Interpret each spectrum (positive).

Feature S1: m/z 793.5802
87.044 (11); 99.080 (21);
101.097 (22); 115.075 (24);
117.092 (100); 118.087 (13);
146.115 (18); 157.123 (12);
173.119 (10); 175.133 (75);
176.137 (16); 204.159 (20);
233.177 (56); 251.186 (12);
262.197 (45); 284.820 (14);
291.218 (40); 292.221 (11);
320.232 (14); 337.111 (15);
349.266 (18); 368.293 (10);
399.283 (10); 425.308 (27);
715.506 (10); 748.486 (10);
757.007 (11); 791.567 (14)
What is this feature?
Small ions: 157.123 C9H17O2+, 87.044 C4H7O2+. No confident formula. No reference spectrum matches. Elutes at 8.7 min.

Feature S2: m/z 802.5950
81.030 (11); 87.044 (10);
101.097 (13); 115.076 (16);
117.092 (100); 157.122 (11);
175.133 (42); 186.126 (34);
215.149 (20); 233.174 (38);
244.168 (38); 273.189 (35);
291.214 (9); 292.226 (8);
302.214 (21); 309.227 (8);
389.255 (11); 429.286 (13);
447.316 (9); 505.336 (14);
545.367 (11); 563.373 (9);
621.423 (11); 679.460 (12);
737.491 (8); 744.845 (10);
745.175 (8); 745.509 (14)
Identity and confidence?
Small ions: 117.092 C6H13O2+, 115.076 C6H11O2+, 87.044 C4H7O2+. No confident formula. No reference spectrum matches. Elutes at 8.7 min.

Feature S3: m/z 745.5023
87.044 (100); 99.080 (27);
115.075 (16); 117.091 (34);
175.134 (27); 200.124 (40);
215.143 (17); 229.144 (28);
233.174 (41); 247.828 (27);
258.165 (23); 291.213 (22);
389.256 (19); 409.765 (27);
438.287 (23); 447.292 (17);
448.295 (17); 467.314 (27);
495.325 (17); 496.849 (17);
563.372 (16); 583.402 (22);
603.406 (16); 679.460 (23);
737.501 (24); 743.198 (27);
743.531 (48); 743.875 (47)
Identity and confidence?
Small ions: 117.091 C6H13O2+, 87.044 C4H7O2+. No confident formula. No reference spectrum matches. Elutes at 8.8 min.

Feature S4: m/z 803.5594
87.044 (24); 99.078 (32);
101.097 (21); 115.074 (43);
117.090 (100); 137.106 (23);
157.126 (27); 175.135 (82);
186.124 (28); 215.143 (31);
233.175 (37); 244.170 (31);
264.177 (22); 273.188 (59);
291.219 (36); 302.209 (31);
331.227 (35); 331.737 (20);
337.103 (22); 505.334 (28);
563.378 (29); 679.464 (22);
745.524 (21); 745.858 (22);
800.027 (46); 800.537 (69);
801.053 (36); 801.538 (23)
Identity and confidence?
Small ions: 101.097 C6H13O+, 87.044 C4H7O2+. No confident formula. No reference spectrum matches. Elutes at 8.8 min.

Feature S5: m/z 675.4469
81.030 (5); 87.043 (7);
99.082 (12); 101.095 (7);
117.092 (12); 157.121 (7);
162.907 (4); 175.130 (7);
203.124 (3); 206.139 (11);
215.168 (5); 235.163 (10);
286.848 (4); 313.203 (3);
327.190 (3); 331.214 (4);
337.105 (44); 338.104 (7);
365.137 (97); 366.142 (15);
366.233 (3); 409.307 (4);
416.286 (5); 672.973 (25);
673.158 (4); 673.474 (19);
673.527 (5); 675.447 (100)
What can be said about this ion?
Small ions: 117.092 C6H13O2+, 87.043 C4H7O2+. No confident formula. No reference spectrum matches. Elutes at 8.8 min.

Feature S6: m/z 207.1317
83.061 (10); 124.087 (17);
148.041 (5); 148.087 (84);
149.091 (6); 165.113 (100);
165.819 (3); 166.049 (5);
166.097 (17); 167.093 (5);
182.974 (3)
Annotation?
Small ions: 124.087 C6H10N3+. No confident formula. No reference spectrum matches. Elutes at 8.8 min.

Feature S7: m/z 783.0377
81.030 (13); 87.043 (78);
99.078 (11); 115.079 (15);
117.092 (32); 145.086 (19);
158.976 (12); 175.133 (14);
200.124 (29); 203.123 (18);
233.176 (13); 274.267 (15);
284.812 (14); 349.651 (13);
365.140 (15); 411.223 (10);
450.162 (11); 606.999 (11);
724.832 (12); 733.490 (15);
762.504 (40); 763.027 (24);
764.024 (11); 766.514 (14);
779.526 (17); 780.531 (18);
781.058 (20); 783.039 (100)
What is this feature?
Small ions: 145.086 C7H13O3+, 87.043 C4H7O2+. No confident formula. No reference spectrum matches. Elutes at 8.8 min.

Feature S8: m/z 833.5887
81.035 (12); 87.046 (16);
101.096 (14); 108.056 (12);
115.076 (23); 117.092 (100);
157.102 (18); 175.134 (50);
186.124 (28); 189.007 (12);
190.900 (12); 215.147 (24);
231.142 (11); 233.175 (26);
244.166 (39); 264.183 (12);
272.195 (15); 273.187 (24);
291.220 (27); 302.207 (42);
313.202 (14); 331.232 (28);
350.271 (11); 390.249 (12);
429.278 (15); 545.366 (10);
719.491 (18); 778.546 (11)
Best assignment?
Small ions: 117.092 C6H13O2+, 115.076 C6H11O2+. No confident formula. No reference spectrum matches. Elutes at 8.9 min.

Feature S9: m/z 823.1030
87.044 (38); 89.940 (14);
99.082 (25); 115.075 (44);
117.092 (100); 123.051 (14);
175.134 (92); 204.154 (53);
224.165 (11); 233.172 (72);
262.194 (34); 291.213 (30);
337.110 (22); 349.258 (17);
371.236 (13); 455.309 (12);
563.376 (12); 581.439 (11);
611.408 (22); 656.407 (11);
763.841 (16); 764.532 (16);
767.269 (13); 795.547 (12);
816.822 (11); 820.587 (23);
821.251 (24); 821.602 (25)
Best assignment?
Small ions: 117.092 C6H13O2+, 87.044 C4H7O2+. No confident formula. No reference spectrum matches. Elutes at 8.9 min.

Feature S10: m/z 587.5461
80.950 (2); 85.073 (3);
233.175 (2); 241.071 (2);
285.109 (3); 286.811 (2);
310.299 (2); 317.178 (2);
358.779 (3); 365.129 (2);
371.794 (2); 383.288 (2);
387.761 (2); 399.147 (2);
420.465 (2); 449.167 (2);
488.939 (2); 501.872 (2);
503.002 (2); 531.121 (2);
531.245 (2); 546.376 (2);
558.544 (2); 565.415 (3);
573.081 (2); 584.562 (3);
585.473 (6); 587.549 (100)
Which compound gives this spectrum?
Tentative composition C36H72N2NaO2+. Another ion of the same compound would help confirm this. Elutes at 8.9 min.

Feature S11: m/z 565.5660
81.029 (2); 117.088 (2);
157.117 (1); 175.134 (3);
186.123 (2); 215.152 (1);
273.695 (1); 281.254 (1);
281.296 (13) <C18H37N2+>; 282.279 (52) <C18H36NO+>;
283.285 (12); 284.289 (2);
299.304 (15) <C18H39N2O+>; 300.309 (2);
309.329 (10); 310.311 (62) <C20H40NO+>;
311.315 (16); 312.319 (1);
327.336 (15) <C20H43N2O+>; 328.341 (2);
337.115 (2); 371.235 (1);
438.296 (2); 447.297 (1);
554.873 (1); 562.329 (2);
563.375 (5); 565.568 (100) <C36H73N2O2+ (precursor)>
What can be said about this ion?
[M+H]+ of C36H72N2O2; probably N-[2-(hexadecanoylamino)ethyl]octadecanamide, CCCCCCCCCCCCCCCCCC(=O)NCCNC(=O)CCCCCCCCCCCCCCC or a near isomer. Likely class: Fatty Acyls. This scan alone may not settle the call. Estimated probability 0.74. Elutes at 8.9 min.
Ranked candidates for C36H72N2O2 [M+H]+: N-[2-(hexadecanoylamino)ethyl]octadecanamide, CCCCCCCCCCCCCCCCCC(=O)NCCNC(=O)CCCCCCCCCCCCCCC, p=74%; something else, p=26%

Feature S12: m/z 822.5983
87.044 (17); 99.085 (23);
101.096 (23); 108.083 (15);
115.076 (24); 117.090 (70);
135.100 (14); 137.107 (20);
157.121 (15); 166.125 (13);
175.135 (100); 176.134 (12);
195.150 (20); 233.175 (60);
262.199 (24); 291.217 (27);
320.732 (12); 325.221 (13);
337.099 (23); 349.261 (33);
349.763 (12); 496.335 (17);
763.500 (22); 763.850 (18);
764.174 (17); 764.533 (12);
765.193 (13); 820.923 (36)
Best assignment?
Small ions: 137.107 C8H13N2+, 115.076 C6H11O2+, 101.096 C6H13O+, 87.044 C4H7O2+. No confident formula. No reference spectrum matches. Elutes at 8.9 min.

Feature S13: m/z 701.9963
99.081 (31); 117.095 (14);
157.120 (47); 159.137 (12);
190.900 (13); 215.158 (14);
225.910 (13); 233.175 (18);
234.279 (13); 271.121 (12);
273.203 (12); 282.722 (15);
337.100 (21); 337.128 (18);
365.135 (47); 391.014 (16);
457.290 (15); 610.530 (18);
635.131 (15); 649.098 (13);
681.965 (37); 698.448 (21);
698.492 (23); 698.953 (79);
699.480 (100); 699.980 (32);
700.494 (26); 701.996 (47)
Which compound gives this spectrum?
Small ions: 99.081 C6H11O+. No confident formula. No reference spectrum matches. Elutes at 9.0 min.

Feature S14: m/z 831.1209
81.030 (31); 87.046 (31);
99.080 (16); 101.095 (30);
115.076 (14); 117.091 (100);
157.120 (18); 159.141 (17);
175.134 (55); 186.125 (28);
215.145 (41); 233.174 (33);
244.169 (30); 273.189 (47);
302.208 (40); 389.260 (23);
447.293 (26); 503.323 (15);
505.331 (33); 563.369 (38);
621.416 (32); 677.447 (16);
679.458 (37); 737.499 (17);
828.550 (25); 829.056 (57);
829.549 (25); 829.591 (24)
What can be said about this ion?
Small ions: 117.091 C6H13O2+, 115.076 C6H11O2+. No confident formula. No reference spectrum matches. Elutes at 9.0 min.

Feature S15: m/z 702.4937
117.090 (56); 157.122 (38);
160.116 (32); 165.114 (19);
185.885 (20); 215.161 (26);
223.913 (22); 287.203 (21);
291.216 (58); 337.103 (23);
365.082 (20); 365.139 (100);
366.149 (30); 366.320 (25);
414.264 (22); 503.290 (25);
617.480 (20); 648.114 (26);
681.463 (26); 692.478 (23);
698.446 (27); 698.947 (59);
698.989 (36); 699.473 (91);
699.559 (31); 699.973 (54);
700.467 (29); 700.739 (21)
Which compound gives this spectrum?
Tentative composition C41H68NO8+. Elutes at 9.0 min.

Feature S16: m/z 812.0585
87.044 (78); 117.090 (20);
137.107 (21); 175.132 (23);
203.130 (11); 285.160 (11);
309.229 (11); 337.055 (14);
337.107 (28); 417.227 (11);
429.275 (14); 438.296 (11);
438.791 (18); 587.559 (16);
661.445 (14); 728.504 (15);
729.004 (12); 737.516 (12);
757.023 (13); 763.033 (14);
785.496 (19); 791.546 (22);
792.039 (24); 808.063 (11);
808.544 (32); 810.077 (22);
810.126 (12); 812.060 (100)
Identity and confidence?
Small ions: 137.107 C8H13N2+, 87.044 C4H7O2+. No confident formula. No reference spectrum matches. Elutes at 9.0 min.

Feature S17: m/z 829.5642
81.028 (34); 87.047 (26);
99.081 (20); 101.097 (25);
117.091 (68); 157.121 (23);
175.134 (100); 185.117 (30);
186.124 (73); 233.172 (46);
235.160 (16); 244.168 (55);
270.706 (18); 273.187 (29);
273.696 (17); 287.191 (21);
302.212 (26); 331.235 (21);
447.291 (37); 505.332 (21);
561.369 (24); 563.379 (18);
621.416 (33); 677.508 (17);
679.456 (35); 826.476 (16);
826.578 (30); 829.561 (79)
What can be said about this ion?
Small ions: 101.097 C6H13O+, 99.081 C6H11O+. No confident formula. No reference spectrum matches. Elutes at 9.0 min.

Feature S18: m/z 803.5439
81.031 (9) <C3H6NaO+>; 87.043 (100) <C4H7O2+>;
99.081 (11) <C6H11O+>; 115.079 (10);
117.093 (25); 159.136 (8);
166.126 (10); 175.133 (21) <C9H19O3+>;
176.915 (9); 200.127 (14);
203.126 (19); 203.173 (7);
229.145 (28) <C12H21O4+>; 233.178 (20);
258.165 (17); 261.165 (7) <C20H21+>;
316.203 (7); 319.232 (7);
345.228 (11) <C18H33O6+>; 349.247 (10);
359.199 (11); 446.716 (7);
487.329 (10) <C26H47O8+>; 745.190 (12);
760.536 (7); 800.550 (7);
801.029 (9); 801.518 (7)
What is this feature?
Tentative composition C48H76NaO8+. Estimated probability 0.53. Elutes at 9.0 min.

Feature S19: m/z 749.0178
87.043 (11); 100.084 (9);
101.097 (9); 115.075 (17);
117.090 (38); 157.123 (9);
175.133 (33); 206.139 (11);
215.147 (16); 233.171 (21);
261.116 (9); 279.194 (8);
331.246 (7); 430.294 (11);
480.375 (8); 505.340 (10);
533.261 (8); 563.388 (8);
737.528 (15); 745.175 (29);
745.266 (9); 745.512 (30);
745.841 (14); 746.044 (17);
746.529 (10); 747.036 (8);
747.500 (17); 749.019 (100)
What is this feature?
Small ions: 115.075 C6H11O2+, 87.043 C4H7O2+. No confident formula. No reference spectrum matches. Elutes at 9.0 min.

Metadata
Source: Homo sapiens
MS platform: maXis
Material: feces
Data set: Danone fermentation study
MassIVE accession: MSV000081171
